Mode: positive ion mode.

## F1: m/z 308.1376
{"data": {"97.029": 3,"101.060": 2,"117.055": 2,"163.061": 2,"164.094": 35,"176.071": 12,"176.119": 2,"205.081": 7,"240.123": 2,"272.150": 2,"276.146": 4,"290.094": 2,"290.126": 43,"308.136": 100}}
Formula candidates: C13H18N5O4+ (80% of fragment height). The first would be C13H17N5O4 as [M+H]+. If C13H18N5O4+: peaks explained: 290.126 C13H16N5O3+, 176.071 C10H10NO2+, 164.094 C7H10N5+, 117.055 C5H9O3+, 97.029 C5H5O2+. Observed at 2.0 min.

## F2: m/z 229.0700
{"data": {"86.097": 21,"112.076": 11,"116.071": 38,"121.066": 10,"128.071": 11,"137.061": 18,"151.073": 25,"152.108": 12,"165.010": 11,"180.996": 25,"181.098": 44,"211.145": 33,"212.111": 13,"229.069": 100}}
Low-mass fragments fit 137.061 C8H9O2+, 121.066 C8H9O+. Observed at 2.0 min.

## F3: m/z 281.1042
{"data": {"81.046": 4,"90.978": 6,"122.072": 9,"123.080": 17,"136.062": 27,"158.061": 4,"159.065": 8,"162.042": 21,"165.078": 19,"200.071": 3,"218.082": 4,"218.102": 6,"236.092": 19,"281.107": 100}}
Low-mass fragments fit 136.062 C5H6N5+, 122.072 C6H8N3+, 81.046 C4H5N2+. Possible markers: 136.062 (protonated adenine). Observed at 2.0 min.

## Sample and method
The study covers: Epicoccum, Bacillus
Mass spectrometer: Q Exactive
Preparation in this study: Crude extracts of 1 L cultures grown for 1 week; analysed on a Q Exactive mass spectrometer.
Study design: Crude extracts of fungal and bacterial strains isolated from citrus trees under high citrus greening (HLB) pressure were profiled by LC-MS. All strains inhibited Liberibacter crescens in vitro. The design has no replicated comparison groups.
Time: 1 week
Setting: light
Material: crude extract of culture
Study: Florida Citrus Strains crude extracts - 02212020
Keywords: citrus
